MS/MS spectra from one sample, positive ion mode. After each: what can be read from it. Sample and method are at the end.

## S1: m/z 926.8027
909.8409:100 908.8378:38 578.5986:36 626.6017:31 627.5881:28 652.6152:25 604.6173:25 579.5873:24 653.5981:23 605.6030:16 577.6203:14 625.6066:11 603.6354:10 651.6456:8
Tentative composition C59H106NO6+. What was isolated is the M+2 isotope of that ion. Retention 4231 s.

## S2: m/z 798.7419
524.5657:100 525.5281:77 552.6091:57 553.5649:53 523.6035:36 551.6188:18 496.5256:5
Tentative composition C49H98NO6+. What was isolated is the M+2 isotope of that ion. Retention 4227 s.

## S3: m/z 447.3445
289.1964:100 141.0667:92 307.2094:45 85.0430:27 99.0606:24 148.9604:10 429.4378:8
Tentative composition C28H47O4+. This scan alone may not settle the call. Some main peaks are unassigned, so the spectrum may be mixed. Retention 4209 s.

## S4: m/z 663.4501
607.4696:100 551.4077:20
Composition C42H64O4P+; not identified further. This scan alone may not settle the call. Retention 4206 s.

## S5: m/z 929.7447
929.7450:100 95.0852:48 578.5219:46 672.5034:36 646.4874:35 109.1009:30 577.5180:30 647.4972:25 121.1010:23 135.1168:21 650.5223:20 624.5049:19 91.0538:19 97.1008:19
Tentative composition C59H100NaO6+. Retention 4221 s.

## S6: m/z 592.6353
592.6381:100[C40H82NO+ (precursor)] 576.6451:1 282.3156:1[C19H40N+] 352.3935:1[C24H50N+]
Composition C40H82NO+; not identified further. Estimated probability 0.98. Retention 4215 s.

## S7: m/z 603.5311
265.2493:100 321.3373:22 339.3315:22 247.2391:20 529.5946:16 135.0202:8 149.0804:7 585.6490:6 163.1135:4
Composition C39H71O4+; not identified further. This scan alone may not settle the call. Some main peaks are unassigned, so the spectrum may be mixed. Retention 4234 s.

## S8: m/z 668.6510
451.5107:100 255.2209:47 423.4772:35 283.2752:22 437.5069:17[C31H65+] 479.5551:17[C34H71+] 269.1900:9 610.9634:9 651.5694:7 241.2707:7 227.1537:6 650.7579:5
Tentative composition C42H86NO4+. Estimated probability 0.55. Retention 4215 s.

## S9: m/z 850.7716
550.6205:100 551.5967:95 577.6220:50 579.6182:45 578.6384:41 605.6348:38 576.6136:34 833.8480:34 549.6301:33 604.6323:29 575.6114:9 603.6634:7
Tentative composition C53H102NO6+. What was isolated is the M+2 isotope of that ion. Retention 4230 s.

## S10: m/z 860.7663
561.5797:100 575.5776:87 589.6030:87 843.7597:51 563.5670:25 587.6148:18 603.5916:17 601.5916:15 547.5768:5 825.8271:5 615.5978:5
Tentative composition C54H102NO6+. This scan alone may not settle the call. Retention 4213 s.

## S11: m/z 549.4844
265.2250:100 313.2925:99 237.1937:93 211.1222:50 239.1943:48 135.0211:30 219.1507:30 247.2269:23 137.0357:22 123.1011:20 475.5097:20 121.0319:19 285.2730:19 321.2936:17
Composition C35H65O4+; not identified further. This scan alone may not settle the call. Some main peaks are unassigned, so the spectrum may be mixed. Retention 4238 s.

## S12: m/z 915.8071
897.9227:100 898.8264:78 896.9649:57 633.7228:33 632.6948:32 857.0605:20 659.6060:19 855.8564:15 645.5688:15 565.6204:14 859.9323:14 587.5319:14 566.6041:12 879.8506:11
Tentative composition C57H107N2O6+. This ion alone may not settle the call. Retention 4241 s.

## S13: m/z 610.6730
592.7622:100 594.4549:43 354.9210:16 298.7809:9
Likely inorganic or metal-containing ion. Estimated probability 0.65. Retention 4242 s.

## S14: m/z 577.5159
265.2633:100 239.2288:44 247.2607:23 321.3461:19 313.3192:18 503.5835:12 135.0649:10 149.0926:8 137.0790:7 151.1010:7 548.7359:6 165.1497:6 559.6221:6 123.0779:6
Composition C37H69O4+; not identified further. This scan alone may not settle the call. Retention 4226 s.

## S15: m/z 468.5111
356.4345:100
Composition C31H66NO+; not identified further. This scan alone may not settle the call. Retention 4208 s.

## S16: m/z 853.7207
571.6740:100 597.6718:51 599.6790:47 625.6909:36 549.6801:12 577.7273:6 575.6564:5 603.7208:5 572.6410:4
Composition C53H98NaO6+; not identified further. This scan alone may not settle the call. Retention 4232 s.

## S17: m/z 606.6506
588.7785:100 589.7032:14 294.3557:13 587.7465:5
Likely inorganic or metal-containing ion. This scan alone may not settle the call. Estimated probability 0.78. Retention 4200 s.

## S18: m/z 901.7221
645.6283:100 619.6373:78[C42H83O2+] 599.6462:76 597.6219:35 647.6544:27 646.6323:19 621.6360:18 571.6079:13 620.6144:13 600.6363:12 883.9933:11 577.6735:9 673.6729:7 884.9977:6
Tentative composition C57H98NaO6+. Retention 4196 s.

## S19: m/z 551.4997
551.5001:100[C35H67O4+ (precursor)] 239.2369:12[C16H31O+] 95.0852:11[C7H11+] 109.1010:9[C8H13+] 123.1167:6[C9H15+] 97.1009:5[C7H13+] 137.1325:3[C10H17+] 111.1166:3[C8H15+] 211.2056:2[C14H27O+] 221.2267:2[C16H29+] 135.1168:2[C10H15+] 121.1011:1[C9H13+] 151.1482:1[C11H19+] 266.2559:1
Tentative composition C35H67O4+. This scan alone may not settle the call. Estimated probability 0.83. Retention 4231 s.

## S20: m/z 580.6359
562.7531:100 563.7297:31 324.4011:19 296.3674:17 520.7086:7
Likely inorganic or metal-containing ion. This scan alone may not settle the call. Estimated probability 0.78. Retention 4217 s.

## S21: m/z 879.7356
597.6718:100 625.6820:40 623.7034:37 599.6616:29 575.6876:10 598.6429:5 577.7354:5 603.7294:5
Composition C55H100NaO6+; not identified further. This scan alone may not settle the call. Retention 4239 s.

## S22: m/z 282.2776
282.2792:100[C18H36NO+ (precursor)] 247.2419:36[C18H31+] 265.2525:32[C18H33O+] 97.1009:13[C7H13+] 114.0912:11[C6H12NO+] 135.1167:11[C10H15+] 111.1166:10[C8H15+] 149.1324:10[C11H17+] 128.1069:8[C7H14NO+] 95.0852:8[C7H11+] 163.1481:7 121.1010:7[C9H13+] 109.1010:7[C8H13+] 142.1227:6[C8H16NO+]
A weak lead: FA 18:1 amide, C18H35NO, [M+H]+. Estimated probability 0.61. Retention 4209 s.

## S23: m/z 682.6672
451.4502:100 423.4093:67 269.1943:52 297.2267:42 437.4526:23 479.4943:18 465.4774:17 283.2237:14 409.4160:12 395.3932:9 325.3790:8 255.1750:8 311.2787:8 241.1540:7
Tentative composition C43H88NO4+. Retention 4240 s.

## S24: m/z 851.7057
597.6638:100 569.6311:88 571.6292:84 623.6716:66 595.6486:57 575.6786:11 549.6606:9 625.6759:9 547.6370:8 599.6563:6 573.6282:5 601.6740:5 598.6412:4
Tentative composition C53H96NaO6+. This scan alone may not settle the call. Retention 4195 s.

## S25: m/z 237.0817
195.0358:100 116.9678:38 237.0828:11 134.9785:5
Likely calcium adduct ion: CaC8H21O3S+. Estimated probability 0.93. Retention 4235 s.

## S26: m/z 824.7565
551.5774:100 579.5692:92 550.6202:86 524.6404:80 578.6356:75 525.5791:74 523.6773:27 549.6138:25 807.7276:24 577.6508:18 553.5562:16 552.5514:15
Tentative composition C51H100NO6+. What was isolated is the M+2 isotope of that ion. Estimated probability 0.64. Retention 4225 s.

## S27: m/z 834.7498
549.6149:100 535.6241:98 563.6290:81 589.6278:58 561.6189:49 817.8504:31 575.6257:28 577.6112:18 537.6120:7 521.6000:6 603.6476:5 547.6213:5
Composition C52H100NO6+; not identified further. This scan alone may not settle the call. Retention 4208 s.

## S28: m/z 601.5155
601.5188:100[C39H69O4+ (precursor)] 95.0852:68[C7H11+] 109.1010:48[C8H13+] 121.1011:36[C9H13+] 135.1167:33[C10H15+] 123.1167:26[C9H15+] 263.2366:23[C18H31O+] 97.1009:22[C7H13+] 149.1325:21[C11H17+] 93.0695:18[C7H9+] 107.0853:17[C8H11+] 265.2524:17[C18H33O+] 137.1324:13[C10H17+] 163.1481:12[C12H19+]
Ion C39H69O4+, likely [M+H-H2O]+ of C39H70O5; structure open. Estimated probability 0.85. Retention 4244 s.

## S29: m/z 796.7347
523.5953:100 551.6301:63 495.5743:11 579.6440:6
Tentative composition C49H98NO6+. Some main peaks are unassigned, so the spectrum may be mixed. Retention 4239 s.

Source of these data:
Organism or sample type: Homo sapiens
Mass spectrometer: LTQ Orbitrap Velos
Sample metadata: time: 18 hours; material: Calu-3 2B4 cells; treatment: icMERS-CoV infection; method: lipidomics, positive mode
Title: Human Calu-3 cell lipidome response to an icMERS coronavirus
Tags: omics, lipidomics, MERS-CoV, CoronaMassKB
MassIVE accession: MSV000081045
